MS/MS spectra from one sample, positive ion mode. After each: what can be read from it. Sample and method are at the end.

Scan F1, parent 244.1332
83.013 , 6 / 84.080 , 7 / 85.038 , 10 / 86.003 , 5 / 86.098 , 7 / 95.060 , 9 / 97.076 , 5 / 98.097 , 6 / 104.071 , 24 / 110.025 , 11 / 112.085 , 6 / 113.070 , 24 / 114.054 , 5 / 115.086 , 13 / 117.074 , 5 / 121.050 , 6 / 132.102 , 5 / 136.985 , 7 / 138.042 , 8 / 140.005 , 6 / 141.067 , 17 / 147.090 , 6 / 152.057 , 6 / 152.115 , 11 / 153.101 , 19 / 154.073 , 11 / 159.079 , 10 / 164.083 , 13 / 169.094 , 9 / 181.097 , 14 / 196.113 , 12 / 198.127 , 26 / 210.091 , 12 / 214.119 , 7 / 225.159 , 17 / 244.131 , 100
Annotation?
Losses from the precursor: CH2O2 to 198.127. Fragments with one fitting formula: 97.076 C5H9N2+, 84.080 C5H10N+, 83.013 C4H3O2+. Retention 1.3 min.

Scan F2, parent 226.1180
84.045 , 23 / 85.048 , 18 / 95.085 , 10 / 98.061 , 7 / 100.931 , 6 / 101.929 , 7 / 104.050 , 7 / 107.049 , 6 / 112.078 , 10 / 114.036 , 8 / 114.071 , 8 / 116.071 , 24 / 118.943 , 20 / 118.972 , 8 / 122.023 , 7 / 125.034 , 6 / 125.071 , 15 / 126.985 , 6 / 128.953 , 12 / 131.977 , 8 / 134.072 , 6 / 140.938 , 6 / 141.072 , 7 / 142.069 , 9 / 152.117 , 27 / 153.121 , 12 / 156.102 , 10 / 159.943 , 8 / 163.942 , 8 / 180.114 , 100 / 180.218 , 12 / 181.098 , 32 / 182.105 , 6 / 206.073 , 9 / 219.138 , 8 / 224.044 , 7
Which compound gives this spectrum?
Ion C10H16N3O3+, likely [M+H]+ of C10H15N3O3; structure open. A better scan would help confirm this. Retention 1.4 min.
Peak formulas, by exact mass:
- 181.098: C9H13N2O2+
- 180.114: C9H14N3O+
- 156.102: C8H14NO2+
- 125.071: C6H9N2O+
- 125.034: C5H5N2O2+
- 116.071: C5H10NO2+
- 107.049: C7H7O+
- 104.050: C7H6N+
- 95.085: C7H11+
- 84.045: C4H6NO+

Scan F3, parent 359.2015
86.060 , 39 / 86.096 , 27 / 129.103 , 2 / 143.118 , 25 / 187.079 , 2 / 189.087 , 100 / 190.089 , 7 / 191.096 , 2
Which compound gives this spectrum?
Fragments with one fitting formula: 143.118 C7H15N2O+, 86.096 C5H12N+, 86.060 C4H8NO+. Retention 1.6 min.

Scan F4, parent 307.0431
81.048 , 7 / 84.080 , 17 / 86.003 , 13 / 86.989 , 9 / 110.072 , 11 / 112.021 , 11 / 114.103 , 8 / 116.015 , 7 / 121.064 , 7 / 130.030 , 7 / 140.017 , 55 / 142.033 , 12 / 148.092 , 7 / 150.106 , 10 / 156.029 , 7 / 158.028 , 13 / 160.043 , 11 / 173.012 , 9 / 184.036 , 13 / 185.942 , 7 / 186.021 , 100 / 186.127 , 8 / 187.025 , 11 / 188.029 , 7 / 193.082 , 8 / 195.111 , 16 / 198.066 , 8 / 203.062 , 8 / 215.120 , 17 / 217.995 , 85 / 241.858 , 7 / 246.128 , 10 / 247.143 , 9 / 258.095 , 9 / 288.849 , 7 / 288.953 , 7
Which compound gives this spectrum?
Best ion formula, uncertain: C10H15N2O5S2+. A better scan would help confirm this. Retention 1.6 min.
Peak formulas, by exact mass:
- 217.995: C7H8NO3S2+
- 193.082: C6H13N2O5+
- 186.021: C7H8NO3S+
- 184.036: C8H8O5+•
- 160.043: C6H10NO2S+
- 156.029: C6H6NO4+
- 142.033: C6H8NOS+
- 140.017: C6H6NOS+
- 121.064: C8H9O+
- 112.021: C5H6NS+

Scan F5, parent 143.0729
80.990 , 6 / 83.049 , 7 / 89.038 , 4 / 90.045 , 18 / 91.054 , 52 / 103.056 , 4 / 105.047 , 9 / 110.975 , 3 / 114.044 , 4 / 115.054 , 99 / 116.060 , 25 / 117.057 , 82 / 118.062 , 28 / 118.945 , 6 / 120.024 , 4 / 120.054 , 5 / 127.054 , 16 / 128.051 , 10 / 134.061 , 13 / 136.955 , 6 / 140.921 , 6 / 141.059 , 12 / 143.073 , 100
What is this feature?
Fragments with one fitting formula: 127.054 C10H7+, 115.054 C9H7+. Retention 2.1 min.

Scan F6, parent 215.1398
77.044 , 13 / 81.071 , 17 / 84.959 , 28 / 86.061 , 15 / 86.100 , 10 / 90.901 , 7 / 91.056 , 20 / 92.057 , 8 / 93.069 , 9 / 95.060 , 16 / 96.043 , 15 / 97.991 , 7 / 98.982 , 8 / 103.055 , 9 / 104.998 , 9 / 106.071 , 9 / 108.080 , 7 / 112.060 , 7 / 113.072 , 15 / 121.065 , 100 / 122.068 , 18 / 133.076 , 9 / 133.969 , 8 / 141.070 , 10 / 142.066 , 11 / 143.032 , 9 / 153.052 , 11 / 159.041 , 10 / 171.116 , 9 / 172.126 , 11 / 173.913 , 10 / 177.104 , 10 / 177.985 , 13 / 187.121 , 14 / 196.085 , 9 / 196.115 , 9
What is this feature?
Ion formula C10H19N2O3+; adduct and structure open. A better scan would help confirm this. Retention 1.9 min.

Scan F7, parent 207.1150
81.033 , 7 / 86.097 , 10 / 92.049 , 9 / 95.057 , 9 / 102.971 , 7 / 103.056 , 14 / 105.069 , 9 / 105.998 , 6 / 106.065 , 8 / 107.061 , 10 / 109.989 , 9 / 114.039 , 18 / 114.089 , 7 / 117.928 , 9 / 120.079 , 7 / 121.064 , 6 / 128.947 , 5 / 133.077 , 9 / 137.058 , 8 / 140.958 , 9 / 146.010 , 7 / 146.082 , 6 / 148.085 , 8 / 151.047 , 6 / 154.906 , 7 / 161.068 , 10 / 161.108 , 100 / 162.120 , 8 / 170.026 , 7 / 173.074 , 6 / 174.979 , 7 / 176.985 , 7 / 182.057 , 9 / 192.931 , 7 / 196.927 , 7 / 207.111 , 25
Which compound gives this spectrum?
Fragments with one fitting formula: 161.108 C10H13N2+, 106.065 C7H8N+, 105.069 C8H9+, 86.097 C5H12N+. Retention 1.4 min.

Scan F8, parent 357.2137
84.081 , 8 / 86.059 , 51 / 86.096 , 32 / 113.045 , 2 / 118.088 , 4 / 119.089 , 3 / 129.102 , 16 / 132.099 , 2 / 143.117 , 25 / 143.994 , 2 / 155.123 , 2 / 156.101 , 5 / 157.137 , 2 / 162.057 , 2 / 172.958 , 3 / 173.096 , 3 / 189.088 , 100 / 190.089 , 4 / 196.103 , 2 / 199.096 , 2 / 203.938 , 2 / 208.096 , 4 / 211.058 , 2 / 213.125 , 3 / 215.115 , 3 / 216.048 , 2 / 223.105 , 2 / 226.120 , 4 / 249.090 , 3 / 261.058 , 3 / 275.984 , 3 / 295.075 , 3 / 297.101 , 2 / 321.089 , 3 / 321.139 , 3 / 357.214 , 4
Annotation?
Ion formula C16H29N4O5+; adduct and structure open. A better scan would help confirm this. Retention 1.6 min.

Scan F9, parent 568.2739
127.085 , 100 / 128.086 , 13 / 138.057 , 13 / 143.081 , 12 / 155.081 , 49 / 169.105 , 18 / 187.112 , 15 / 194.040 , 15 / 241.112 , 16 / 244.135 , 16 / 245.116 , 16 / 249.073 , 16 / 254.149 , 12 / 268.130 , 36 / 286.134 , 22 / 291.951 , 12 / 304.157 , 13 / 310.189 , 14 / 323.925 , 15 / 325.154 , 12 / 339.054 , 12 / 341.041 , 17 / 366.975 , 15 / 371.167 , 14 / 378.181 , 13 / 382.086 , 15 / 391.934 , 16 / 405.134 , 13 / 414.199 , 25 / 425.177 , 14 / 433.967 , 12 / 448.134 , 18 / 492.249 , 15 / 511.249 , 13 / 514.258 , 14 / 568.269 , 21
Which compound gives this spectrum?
Ion C24H38N7O9+, likely [M+H]+ of C24H37N7O9; structure open. Likely class: Polypeptides. A better scan would help confirm this. Retention 1.3 min.
Peak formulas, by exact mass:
- 568.269: C24H38N7O9+ precursor
- 425.177: C17H25N6O7+
- 414.199: C17H28N5O7+
- 382.086: C13H14N6O8+•
- 378.181: C22H24N3O3+
- 371.167: C14H23N6O6+
- 325.154: C19H21N2O3+
- 310.189: C14H24N5O3+
- 286.134: C19H16N3+
- 254.149: C12H20N3O3+
- 194.040: C4H8N3O6+
- 187.112: C13H15O+
- 155.081: C7H11N2O2+
- 143.081: C6H11N2O2+

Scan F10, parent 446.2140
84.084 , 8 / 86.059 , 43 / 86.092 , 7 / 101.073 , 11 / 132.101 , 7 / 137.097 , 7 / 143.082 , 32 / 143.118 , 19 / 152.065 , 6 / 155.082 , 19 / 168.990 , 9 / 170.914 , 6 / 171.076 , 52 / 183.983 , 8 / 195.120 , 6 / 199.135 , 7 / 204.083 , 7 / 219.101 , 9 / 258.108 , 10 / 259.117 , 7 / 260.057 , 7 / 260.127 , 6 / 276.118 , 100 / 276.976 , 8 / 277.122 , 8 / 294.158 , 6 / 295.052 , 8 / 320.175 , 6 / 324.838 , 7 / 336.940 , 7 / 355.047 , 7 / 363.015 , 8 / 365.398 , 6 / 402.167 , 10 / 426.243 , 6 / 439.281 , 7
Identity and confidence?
Fragments with one fitting formula: 155.082 C7H11N2O2+, 143.118 C7H15N2O+, 143.082 C6H11N2O2+, 137.097 C9H13O+. Retention 1.8 min.

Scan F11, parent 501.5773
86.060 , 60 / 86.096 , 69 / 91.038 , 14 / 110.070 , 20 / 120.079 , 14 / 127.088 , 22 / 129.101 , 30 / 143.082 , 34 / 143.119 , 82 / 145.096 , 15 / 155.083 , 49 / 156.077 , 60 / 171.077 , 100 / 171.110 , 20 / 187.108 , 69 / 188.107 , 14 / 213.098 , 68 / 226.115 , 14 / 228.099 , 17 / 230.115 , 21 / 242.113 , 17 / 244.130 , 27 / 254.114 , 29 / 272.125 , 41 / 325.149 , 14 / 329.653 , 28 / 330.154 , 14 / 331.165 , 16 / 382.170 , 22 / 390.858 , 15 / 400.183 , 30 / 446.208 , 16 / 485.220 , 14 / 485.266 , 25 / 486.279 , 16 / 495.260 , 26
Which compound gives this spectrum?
Fragments with one fitting formula: 156.077 C6H10N3O2+, 143.119 C7H15N2O+, 143.082 C6H11N2O2+, 86.096 C5H12N+, 86.060 C4H8NO+. Retention 2.3 min.

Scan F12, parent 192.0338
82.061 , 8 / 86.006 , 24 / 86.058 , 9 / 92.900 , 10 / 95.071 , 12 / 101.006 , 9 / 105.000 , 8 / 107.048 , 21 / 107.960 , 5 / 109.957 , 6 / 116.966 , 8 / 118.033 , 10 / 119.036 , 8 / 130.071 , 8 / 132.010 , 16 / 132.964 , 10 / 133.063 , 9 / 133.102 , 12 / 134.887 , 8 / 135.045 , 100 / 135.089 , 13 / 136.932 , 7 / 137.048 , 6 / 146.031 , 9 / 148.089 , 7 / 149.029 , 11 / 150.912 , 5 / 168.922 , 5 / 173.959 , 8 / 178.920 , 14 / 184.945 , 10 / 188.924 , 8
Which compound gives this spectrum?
Losses from the precursor: HNCO to 149.029. Retention 1.6 min.

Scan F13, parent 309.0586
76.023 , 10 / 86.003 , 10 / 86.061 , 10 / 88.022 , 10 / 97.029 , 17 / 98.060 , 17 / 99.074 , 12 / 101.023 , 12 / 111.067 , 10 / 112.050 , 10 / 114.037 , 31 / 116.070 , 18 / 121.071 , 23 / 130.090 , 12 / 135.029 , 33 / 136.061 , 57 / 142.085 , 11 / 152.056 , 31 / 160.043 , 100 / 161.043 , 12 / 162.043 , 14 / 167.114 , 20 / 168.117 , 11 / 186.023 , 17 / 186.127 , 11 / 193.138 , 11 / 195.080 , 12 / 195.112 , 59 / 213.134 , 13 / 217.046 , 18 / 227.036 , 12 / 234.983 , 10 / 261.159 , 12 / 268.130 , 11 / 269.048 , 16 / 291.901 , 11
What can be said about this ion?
Fragments with one fitting formula: 116.070 C5H10NO2+, 112.050 C4H6N3O+, 101.023 C4H5O3+, 98.060 C5H8NO+, 97.029 C5H5O2+. Retention 1.2 min.

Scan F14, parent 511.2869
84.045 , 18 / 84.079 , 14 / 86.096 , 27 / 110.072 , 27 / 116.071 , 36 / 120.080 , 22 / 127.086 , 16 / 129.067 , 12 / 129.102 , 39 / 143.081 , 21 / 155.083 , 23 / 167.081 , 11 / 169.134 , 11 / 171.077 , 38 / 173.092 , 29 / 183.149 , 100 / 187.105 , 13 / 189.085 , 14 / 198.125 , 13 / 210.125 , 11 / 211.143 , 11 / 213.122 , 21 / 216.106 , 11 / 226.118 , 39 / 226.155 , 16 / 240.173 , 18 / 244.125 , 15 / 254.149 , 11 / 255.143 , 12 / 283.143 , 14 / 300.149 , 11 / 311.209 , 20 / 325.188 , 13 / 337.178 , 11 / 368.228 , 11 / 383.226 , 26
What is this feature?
Ion C23H39N6O7+, likely [M+H]+ of C23H38N6O7; structure open. Likely class: Polypeptides. A better scan would help confirm this. Retention 2.4 min.
Peak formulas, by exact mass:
- 383.226: C13H31N6O7+
- 368.228: C17H30N5O4+
- 337.178: C20H23N3O2+•
- 325.188: C15H25N4O4+
- 311.209: C15H27N4O3+
- 283.143: C14H21NO5+•
- 254.149: C10H18N6O2+•
- 244.125: C5H18N5O6+
- 226.155: C11H20N3O2+
- 226.118: C10H16N3O3+
- 213.122: C8H15N5O2+•
- 211.143: C9H17N5O+•
- 210.125: C10H16N3O2+
- 183.149: C10H19N2O+
- 173.092: C7H13N2O3+
- 171.077: C7H11N2O3+
- 169.134: C9H17N2O+
- 167.081: C8H11N2O2+
- 143.081: C6H11N2O2+
- 129.102: C6H13N2O+
- 129.067: C5H9N2O2+
- 127.086: C6H11N2O+
- 120.080: C8H10N+
- 116.071: C5H10NO2+
- 86.096: C5H12N+
- 84.045: C4H6NO+

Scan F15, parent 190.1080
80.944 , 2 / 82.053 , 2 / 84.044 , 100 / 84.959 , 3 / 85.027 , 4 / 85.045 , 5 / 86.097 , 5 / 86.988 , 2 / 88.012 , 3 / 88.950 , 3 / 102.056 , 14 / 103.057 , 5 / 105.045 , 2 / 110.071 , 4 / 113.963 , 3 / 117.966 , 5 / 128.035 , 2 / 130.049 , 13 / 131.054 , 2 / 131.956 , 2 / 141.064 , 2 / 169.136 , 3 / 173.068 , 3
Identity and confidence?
Ion formula C8H16NO4+; adduct and structure open. A better scan would help confirm this. Retention 1.2 min.
Peak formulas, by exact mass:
- 102.056: C4H8NO2+
- 86.097: C5H12N+
- 84.044: C4H6NO+

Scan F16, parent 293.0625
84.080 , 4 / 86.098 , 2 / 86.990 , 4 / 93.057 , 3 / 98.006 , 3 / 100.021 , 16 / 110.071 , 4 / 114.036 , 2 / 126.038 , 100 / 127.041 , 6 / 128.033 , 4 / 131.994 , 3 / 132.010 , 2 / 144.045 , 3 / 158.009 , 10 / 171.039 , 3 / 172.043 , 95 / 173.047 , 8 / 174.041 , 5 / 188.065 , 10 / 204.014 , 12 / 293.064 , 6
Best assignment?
Tentative formulas, best first: C10H17N2O4S2+ (72% of fragment height). The first would be C10H16N2O4S2 as [M+H]+. Under C10H17N2O4S2+: fragments: 204.014 C7H10NO2S2+, 174.041 C7H12NS2+, 172.043 C7H10NO2S+, 158.009 C6H8NS2+, 126.038 C6H8NS+, 100.021 C4H6NS+, 84.080 C5H10N+. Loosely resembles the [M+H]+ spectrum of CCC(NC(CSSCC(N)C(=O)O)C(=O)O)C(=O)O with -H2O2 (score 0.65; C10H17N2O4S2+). Retention 2.3 min.

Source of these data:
Source: Clostridiales bacterium oral taxon 876
MS platform: maXis
Strain: Clostridiales sp. F0540
Material: bacterial culture
Method: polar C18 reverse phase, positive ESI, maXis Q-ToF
Medium: fecal culture medium with bile salts
Extract: methanol
Time: 72 h anaerobic incubation
Project: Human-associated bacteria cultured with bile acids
